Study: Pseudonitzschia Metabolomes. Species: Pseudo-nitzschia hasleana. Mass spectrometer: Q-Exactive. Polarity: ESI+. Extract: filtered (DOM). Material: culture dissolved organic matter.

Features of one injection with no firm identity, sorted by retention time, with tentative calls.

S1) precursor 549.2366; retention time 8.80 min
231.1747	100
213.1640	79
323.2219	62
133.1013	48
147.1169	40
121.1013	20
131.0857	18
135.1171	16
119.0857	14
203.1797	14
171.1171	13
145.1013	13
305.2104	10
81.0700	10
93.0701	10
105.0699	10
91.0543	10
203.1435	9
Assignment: Tentatively the lipid SQMG 16:4 (C25H40O11S, [M+H]+). (p = 0.68).
Peak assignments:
m/z 323.2219 C19H31O4+
m/z 305.2104 C19H29O3+
m/z 231.1747 C16H23O+
m/z 213.1640 C16H21+
m/z 203.1797 C15H23+
m/z 203.1435 C14H19O+
m/z 171.1171 C13H15+
m/z 147.1169 C11H15+
m/z 145.1013 C11H13+
m/z 135.1171 C10H15+
m/z 133.1013 C10H13+
m/z 131.0857 C10H11+
m/z 121.1013 C9H13+
m/z 119.0857 C9H11+
m/z 105.0699 C8H9+
m/z 93.0701 C7H9+
m/z 91.0543 C7H7+
m/z 81.0700 C6H9+

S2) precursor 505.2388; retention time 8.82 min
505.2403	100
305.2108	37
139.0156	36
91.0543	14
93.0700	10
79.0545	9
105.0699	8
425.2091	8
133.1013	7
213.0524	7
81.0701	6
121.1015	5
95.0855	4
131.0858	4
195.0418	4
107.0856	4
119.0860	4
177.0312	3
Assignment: Small ions: 133.1013 C10H13+, 131.0858 C10H11+, 121.1015 C9H13+, 119.0860 C9H11+, 107.0856 C8H11+, 105.0699 C8H9+, 95.0855 C7H11+, 93.0700 C7H9+, 91.0543 C7H7+, 81.0701 C6H9+, 79.0545 C6H7+. Formula: undetermined. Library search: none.

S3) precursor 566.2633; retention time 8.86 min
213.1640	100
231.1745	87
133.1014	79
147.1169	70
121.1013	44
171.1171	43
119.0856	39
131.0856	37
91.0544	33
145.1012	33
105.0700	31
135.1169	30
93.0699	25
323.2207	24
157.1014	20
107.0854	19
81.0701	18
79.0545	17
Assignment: Tentatively the lipid SQMG 16:4 (C25H40O11S, [M+NH4]+). (p = 0.56).
Peak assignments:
m/z 231.1745 C16H23O+
m/z 213.1640 C16H21+
m/z 171.1171 C13H15+
m/z 157.1014 C12H13+
m/z 147.1169 C11H15+
m/z 145.1012 C11H13+
m/z 135.1169 C10H15+
m/z 133.1014 C10H13+
m/z 131.0856 C10H11+
m/z 121.1013 C9H13+
m/z 119.0856 C9H11+
m/z 107.0854 C8H11+
m/z 105.0700 C8H9+
m/z 93.0699 C7H9+
m/z 91.0544 C7H7+
m/z 81.0701 C6H9+
m/z 79.0545 C6H7+

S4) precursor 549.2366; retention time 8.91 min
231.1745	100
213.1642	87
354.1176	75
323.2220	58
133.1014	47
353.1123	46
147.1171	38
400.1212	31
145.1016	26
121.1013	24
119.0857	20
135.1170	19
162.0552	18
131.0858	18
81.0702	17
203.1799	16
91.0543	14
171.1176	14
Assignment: Tentatively the lipid SQMG 16:4 (C25H40O11S, [M+H]+). (p = 0.66).
Peak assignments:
m/z 323.2220 C19H31O4+
m/z 231.1745 C16H23O+
m/z 213.1642 C16H21+
m/z 203.1799 C15H23+
m/z 171.1176 C13H15+
m/z 147.1171 C11H15+
m/z 145.1016 C11H13+
m/z 135.1170 C10H15+
m/z 133.1014 C10H13+
m/z 131.0858 C10H11+
m/z 121.1013 C9H13+
m/z 119.0857 C9H11+
m/z 91.0543 C7H7+
m/z 81.0702 C6H9+

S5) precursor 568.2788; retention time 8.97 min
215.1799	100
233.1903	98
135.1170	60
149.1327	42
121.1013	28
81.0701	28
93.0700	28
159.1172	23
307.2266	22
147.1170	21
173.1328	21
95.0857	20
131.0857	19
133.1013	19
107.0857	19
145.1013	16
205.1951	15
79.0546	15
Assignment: Tentatively the lipid SQMG 16:3 (C25H42O11S, [M+NH4]+). (p = 0.73).
Peak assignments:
m/z 307.2266 C19H31O3+
m/z 233.1903 C16H25O+
m/z 215.1799 C16H23+
m/z 205.1951 C15H25+
m/z 173.1328 C13H17+
m/z 159.1172 C12H15+
m/z 149.1327 C11H17+
m/z 147.1170 C11H15+
m/z 145.1013 C11H13+
m/z 135.1170 C10H15+
m/z 133.1013 C10H13+
m/z 131.0857 C10H11+
m/z 121.1013 C9H13+
m/z 107.0857 C8H11+
m/z 95.0857 C7H11+
m/z 93.0700 C7H9+
m/z 81.0701 C6H9+
m/z 79.0546 C6H7+

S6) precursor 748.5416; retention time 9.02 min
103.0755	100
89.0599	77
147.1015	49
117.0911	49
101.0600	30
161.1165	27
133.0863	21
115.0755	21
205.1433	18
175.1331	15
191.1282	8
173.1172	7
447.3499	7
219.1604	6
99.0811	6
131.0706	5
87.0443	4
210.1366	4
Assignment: Likely formula C36H74O14 ([M+NH4]+, ion C36H78NO14+). Likely class: Organooxygen compounds. (p = 0.77).
Peak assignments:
m/z 205.1433 C10H21O4+
m/z 191.1282 C9H19O4+
m/z 175.1331 C9H19O3+
m/z 173.1172 C9H17O3+
m/z 161.1165 C8H17O3+
m/z 147.1015 C7H15O3+
m/z 133.0863 C6H13O3+
m/z 131.0706 C6H11O3+
m/z 117.0911 C6H13O2+
m/z 115.0755 C6H11O2+
m/z 103.0755 C5H11O2+
m/z 101.0600 C5H9O2+
m/z 99.0811 C6H11O+
m/z 89.0599 C4H9O2+

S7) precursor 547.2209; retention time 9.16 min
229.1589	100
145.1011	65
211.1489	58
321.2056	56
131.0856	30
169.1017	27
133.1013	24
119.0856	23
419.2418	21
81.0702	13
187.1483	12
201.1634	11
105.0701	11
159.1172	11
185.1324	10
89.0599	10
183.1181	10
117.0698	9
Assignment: Best ion formula, uncertain: C25H39O11S+. (p = 0.59).
Peak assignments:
m/z 419.2418 C24H35O6+
m/z 321.2056 C19H29O4+
m/z 229.1589 C16H21O+
m/z 211.1489 C16H19+
m/z 201.1634 C15H21+
m/z 187.1483 C14H19+
m/z 185.1324 C14H17+
m/z 169.1017 C13H13+
m/z 159.1172 C12H15+
m/z 145.1011 C11H13+
m/z 133.1013 C10H13+
m/z 131.0856 C10H11+
m/z 119.0856 C9H11+
m/z 117.0698 C9H9+
m/z 105.0701 C8H9+
m/z 89.0599 C4H9O2+
m/z 81.0702 C6H9+

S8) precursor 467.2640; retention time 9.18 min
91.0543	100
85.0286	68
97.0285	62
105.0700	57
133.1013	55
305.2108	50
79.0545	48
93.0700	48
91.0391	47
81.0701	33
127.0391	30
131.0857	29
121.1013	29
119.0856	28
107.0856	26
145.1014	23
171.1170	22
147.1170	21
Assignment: Likely the lipid MGMG 16:4 (C25H40O9, [M+H-H2O]+). (p = 0.78).
Peak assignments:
m/z 305.2108 C19H29O3+
m/z 171.1170 C13H15+
m/z 147.1170 C11H15+
m/z 145.1014 C11H13+
m/z 133.1013 C10H13+
m/z 131.0857 C10H11+
m/z 127.0391 C6H7O3+
m/z 121.1013 C9H13+
m/z 119.0856 C9H11+
m/z 107.0856 C8H11+
m/z 105.0700 C8H9+
m/z 97.0285 C5H5O2+
m/z 93.0700 C7H9+
m/z 91.0543 C7H7+
m/z 91.0391 C3H7O3+
m/z 85.0286 C4H5O2+
m/z 81.0701 C6H9+
m/z 79.0545 C6H7+

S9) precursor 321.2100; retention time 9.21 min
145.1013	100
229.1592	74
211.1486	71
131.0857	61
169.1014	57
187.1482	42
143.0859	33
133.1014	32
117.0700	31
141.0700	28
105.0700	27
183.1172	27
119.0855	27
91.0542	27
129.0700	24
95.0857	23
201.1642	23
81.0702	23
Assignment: Small ions: 145.1013 C11H13+, 143.0859 C11H11+, 133.1014 C10H13+, 131.0857 C10H11+, 129.0700 C10H9+, 119.0855 C9H11+, 117.0700 C9H9+, 105.0700 C8H9+, 95.0857 C7H11+, 91.0542 C7H7+, 81.0702 C6H9+. Formula: undetermined. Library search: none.

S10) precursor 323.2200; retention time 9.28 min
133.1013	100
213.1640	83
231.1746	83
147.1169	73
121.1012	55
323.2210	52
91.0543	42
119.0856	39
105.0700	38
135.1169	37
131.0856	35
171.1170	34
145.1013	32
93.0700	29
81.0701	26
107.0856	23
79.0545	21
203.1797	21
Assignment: Small ions: 147.1169 C11H15+, 145.1013 C11H13+, 135.1169 C10H15+, 133.1013 C10H13+, 131.0856 C10H11+, 121.1012 C9H13+, 119.0856 C9H11+, 107.0856 C8H11+, 105.0700 C8H9+, 93.0700 C7H9+, 91.0543 C7H7+, 81.0701 C6H9+, 79.0545 C6H7+. Tentative formulas, best first: C17H32NaO4+, score 0.11. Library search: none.

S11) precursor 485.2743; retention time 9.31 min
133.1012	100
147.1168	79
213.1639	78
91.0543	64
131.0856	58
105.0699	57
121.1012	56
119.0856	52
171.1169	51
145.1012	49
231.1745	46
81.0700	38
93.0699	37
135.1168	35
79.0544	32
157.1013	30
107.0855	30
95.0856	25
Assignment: Tentatively the lipid MGMG 16:4 (C25H40O9, [M+H]+). (p = 0.60).
Peak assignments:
m/z 231.1745 C16H23O+
m/z 213.1639 C16H21+
m/z 171.1169 C13H15+
m/z 157.1013 C12H13+
m/z 147.1168 C11H15+
m/z 145.1012 C11H13+
m/z 135.1168 C10H15+
m/z 133.1012 C10H13+
m/z 131.0856 C10H11+
m/z 121.1012 C9H13+
m/z 119.0856 C9H11+
m/z 107.0855 C8H11+
m/z 105.0699 C8H9+
m/z 95.0856 C7H11+
m/z 93.0699 C7H9+
m/z 91.0543 C7H7+
m/z 81.0700 C6H9+
m/z 79.0544 C6H7+

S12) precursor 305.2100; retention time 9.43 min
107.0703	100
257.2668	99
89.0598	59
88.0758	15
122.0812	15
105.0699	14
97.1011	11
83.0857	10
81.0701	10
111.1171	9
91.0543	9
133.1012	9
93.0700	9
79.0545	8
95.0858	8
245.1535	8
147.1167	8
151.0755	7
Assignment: Small ions: 147.1167 C11H15+, 133.1012 C10H13+, 111.1171 C8H15+, 107.0703 C4H11O3+, 105.0699 C8H9+, 97.1011 C7H13+, 95.0858 C7H11+, 93.0700 C7H9+, 91.0543 C7H7+, 89.0598 C4H9O2+, 88.0758 C4H10NO+, 83.0857 C6H11+, 81.0701 C6H9+, 79.0545 C6H7+. Formula: undetermined. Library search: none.

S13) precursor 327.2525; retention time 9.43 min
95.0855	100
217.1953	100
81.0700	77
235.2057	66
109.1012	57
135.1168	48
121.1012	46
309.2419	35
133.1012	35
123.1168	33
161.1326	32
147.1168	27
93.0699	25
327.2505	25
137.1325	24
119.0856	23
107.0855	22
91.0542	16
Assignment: Tentatively the lipid MG 16:2 (C19H34O4, [M+H]+). (p = 0.68).
Peak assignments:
m/z 327.2505 precursor
m/z 309.2419 C19H33O3+ loss of H2O
m/z 235.2057 C16H27O+ loss of C3H8O3
m/z 217.1953 C16H25+
m/z 161.1326 C12H17+
m/z 147.1168 C11H15+
m/z 137.1325 C10H17+
m/z 135.1168 C10H15+
m/z 133.1012 C10H13+
m/z 123.1168 C9H15+
m/z 121.1012 C9H13+
m/z 119.0856 C9H11+
m/z 109.1012 C8H13+
m/z 107.0855 C8H11+
m/z 95.0855 C7H11+
m/z 93.0699 C7H9+
m/z 91.0542 C7H7+
m/z 81.0700 C6H9+

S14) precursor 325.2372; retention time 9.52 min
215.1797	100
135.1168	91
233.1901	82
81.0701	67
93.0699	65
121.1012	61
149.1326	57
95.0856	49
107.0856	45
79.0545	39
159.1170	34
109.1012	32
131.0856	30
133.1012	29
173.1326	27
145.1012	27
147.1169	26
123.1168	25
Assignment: Likely the lipid MG 16:3 (C19H32O4, [M+H]+). (p = 0.88).
Peak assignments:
m/z 233.1901 C16H25O+ loss of C3H8O3
m/z 215.1797 C16H23+
m/z 173.1326 C13H17+
m/z 159.1170 C12H15+
m/z 149.1326 C11H17+
m/z 147.1169 C11H15+
m/z 145.1012 C11H13+
m/z 135.1168 C10H15+
m/z 133.1012 C10H13+
m/z 131.0856 C10H11+
m/z 123.1168 C9H15+
m/z 121.1012 C9H13+
m/z 109.1012 C8H13+
m/z 107.0856 C8H11+
m/z 95.0856 C7H11+
m/z 93.0699 C7H9+
m/z 81.0701 C6H9+
m/z 79.0545 C6H7+

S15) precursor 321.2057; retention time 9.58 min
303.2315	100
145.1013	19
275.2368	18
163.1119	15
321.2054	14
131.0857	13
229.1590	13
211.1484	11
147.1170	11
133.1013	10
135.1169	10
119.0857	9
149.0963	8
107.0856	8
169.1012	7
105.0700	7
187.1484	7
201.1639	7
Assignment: The ion is C19H29O4+. This scan alone may not settle the call. Much of the strong signal is not assigned to this ion.

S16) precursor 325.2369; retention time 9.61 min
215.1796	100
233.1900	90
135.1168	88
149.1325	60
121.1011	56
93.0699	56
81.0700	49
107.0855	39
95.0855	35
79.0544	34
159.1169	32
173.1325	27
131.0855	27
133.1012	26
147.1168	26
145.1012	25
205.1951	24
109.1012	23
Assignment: Likely the lipid MG 16:3 (C19H32O4, [M+H]+). (p = 0.88).
Peak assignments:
m/z 233.1900 C16H25O+ loss of C3H8O3
m/z 215.1796 C16H23+
m/z 205.1951 C15H25+
m/z 173.1325 C13H17+
m/z 159.1169 C12H15+
m/z 149.1325 C11H17+
m/z 147.1168 C11H15+
m/z 145.1012 C11H13+
m/z 135.1168 C10H15+
m/z 133.1012 C10H13+
m/z 131.0855 C10H11+
m/z 121.1011 C9H13+
m/z 109.1012 C8H13+
m/z 107.0855 C8H11+
m/z 95.0855 C7H11+
m/z 93.0699 C7H9+
m/z 81.0700 C6H9+
m/z 79.0544 C6H7+

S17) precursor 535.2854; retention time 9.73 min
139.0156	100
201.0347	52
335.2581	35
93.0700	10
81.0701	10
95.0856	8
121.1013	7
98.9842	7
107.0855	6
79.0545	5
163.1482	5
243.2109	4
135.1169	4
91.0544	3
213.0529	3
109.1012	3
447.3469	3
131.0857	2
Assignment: Small ions: 121.1013 C9H13+, 107.0855 C8H11+, 95.0856 C7H11+, 93.0700 C7H9+, 81.0701 C6H9+, 79.0545 C6H7+. Tentative formulas, best first: C26H48O7PS+, score 0.10. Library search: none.

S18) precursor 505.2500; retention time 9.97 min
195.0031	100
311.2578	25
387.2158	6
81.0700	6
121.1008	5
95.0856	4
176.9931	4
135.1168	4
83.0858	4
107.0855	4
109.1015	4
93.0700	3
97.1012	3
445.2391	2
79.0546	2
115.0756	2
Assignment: Small ions: 121.1008 C9H13+, 81.0700 C6H9+. Formula: undetermined. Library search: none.

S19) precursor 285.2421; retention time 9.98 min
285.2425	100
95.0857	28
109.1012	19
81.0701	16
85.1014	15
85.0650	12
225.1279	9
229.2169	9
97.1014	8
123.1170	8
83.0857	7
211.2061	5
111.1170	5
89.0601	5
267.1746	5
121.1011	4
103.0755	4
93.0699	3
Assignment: Tentatively the lipid MG 14:0 (C17H34O4, [M+H-H2O]+). (p = 0.66).
Peak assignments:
m/z 285.2425 precursor
m/z 229.2169 C14H29O2+ loss of C3H4O
m/z 211.2061 C14H27O+ loss of C3H6O2
m/z 123.1170 C9H15+
m/z 121.1011 C9H13+
m/z 111.1170 C8H15+
m/z 109.1012 C8H13+
m/z 103.0755 C5H11O2+
m/z 97.1014 C7H13+
m/z 95.0857 C7H11+
m/z 93.0699 C7H9+
m/z 85.1014 C6H13+
m/z 85.0650 C5H9O+
m/z 83.0857 C6H11+
m/z 81.0701 C6H9+

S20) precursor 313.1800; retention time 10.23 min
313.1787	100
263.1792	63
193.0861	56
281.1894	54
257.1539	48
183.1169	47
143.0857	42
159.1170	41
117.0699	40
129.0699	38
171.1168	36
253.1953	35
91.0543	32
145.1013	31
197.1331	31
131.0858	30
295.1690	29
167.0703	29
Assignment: The ion is C20H25O3+. (p = 0.99).
Peak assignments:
m/z 313.1787 precursor
m/z 295.1690 C20H23O2+ loss of H2O
m/z 257.1539 C17H21O2+ loss of C3H4O
m/z 197.1331 C15H17+
m/z 193.0861 C11H13O3+
m/z 183.1169 C14H15+
m/z 171.1168 C13H15+
m/z 167.0703 C9H11O3+
m/z 159.1170 C12H15+
m/z 145.1013 C11H13+
m/z 143.0857 C11H11+
m/z 131.0858 C10H11+
m/z 129.0699 C10H9+
m/z 117.0699 C9H9+
m/z 91.0543 C7H7+

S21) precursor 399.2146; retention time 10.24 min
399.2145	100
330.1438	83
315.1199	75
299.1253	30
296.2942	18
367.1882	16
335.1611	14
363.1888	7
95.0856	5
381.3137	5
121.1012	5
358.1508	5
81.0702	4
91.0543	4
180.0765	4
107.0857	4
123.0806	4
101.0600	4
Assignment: Likely formula C22H32O5 ([M+Na]+, ion C22H32NaO5+). (p = 0.74).
Possible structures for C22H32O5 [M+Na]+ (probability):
COC1(CC=C(C)C)C(=O)C(C(=O)CC(C)C)=C(O)C(CC=C(C)C)=C1O: 0.14
something else: 0.86
Peak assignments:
m/z 399.2145 precursor
m/z 367.1882 C21H28NaO4+ loss of CH4O
m/z 330.1438 C17H23NaO5+•
m/z 315.1199 C16H20NaO5+ loss of C6H12
m/z 299.1253 C16H20NaO4+
m/z 123.0806 C8H11O+
m/z 121.1012 C9H13+
m/z 107.0857 C8H11+
m/z 101.0600 C5H9O2+
m/z 95.0856 C7H11+
m/z 91.0543 C7H7+
m/z 81.0702 C6H9+

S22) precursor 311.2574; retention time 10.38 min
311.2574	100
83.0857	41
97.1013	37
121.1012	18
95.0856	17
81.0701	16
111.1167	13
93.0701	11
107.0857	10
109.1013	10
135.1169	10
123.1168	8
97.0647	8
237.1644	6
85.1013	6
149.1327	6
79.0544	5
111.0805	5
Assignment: Tentatively the lipid MG 16:1 (C19H36O4, [M+H-H2O]+). (p = 0.76).
Peak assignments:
m/z 311.2574 precursor
m/z 149.1327 C11H17+
m/z 135.1169 C10H15+
m/z 123.1168 C9H15+
m/z 121.1012 C9H13+
m/z 111.1167 C8H15+
m/z 111.0805 C7H11O+
m/z 109.1013 C8H13+
m/z 107.0857 C8H11+
m/z 97.1013 C7H13+
m/z 97.0647 C6H9O+
m/z 95.0856 C7H11+
m/z 93.0701 C7H9+
m/z 85.1013 C6H13+
m/z 83.0857 C6H11+
m/z 81.0701 C6H9+
m/z 79.0544 C6H7+

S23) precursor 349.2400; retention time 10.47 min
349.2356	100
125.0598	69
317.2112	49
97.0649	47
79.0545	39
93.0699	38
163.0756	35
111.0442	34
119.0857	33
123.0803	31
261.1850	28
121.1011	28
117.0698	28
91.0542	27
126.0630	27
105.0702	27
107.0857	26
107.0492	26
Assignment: Small ions: 125.0598 C7H9O2+, 123.0803 C8H11O+, 121.1011 C9H13+, 119.0857 C9H11+, 117.0698 C9H9+, 111.0442 C6H7O2+, 107.0857 C8H11+, 107.0492 C7H7O+, 105.0702 C8H9+, 97.0649 C6H9O+, 93.0699 C7H9+, 91.0542 C7H7+, 79.0545 C6H7+. Formula: undetermined. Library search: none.

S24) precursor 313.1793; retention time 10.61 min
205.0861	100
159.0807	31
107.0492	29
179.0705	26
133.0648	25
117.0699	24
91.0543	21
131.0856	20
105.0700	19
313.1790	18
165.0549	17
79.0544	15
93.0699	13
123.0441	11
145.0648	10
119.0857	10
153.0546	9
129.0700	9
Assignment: Best ion formula, uncertain: C20H25O3+. (p = 0.86).
Peak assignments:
m/z 313.1790 precursor
m/z 205.0861 C12H13O3+
m/z 179.0705 C10H11O3+
m/z 165.0549 C9H9O3+
m/z 159.0807 C11H11O+
m/z 153.0546 C8H9O3+
m/z 145.0648 C10H9O+
m/z 133.0648 C9H9O+
m/z 131.0856 C10H11+
m/z 129.0700 C10H9+
m/z 123.0441 C7H7O2+
m/z 119.0857 C9H11+
m/z 117.0699 C9H9+
m/z 107.0492 C7H7O+
m/z 105.0700 C8H9+
m/z 93.0699 C7H9+
m/z 91.0543 C7H7+
m/z 79.0544 C6H7+

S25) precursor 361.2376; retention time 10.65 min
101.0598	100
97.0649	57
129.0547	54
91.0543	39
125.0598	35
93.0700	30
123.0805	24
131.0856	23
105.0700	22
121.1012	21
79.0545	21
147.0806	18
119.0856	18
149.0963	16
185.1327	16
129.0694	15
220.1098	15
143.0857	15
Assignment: Likely formula C22H32O4 ([M+H]+, ion C22H33O4+). (p = 0.85).
Peak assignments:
m/z 220.1098 C13H16O3+•
m/z 185.1327 C14H17+
m/z 149.0963 C10H13O+
m/z 147.0806 C10H11O+
m/z 143.0857 C11H11+
m/z 131.0856 C10H11+
m/z 129.0694 C10H9+
m/z 129.0547 C6H9O3+
m/z 125.0598 C7H9O2+
m/z 123.0805 C8H11O+
m/z 121.1012 C9H13+
m/z 119.0856 C9H11+
m/z 105.0700 C8H9+
m/z 101.0598 C5H9O2+
m/z 97.0649 C6H9O+
m/z 93.0700 C7H9+
m/z 91.0543 C7H7+
m/z 79.0545 C6H7+
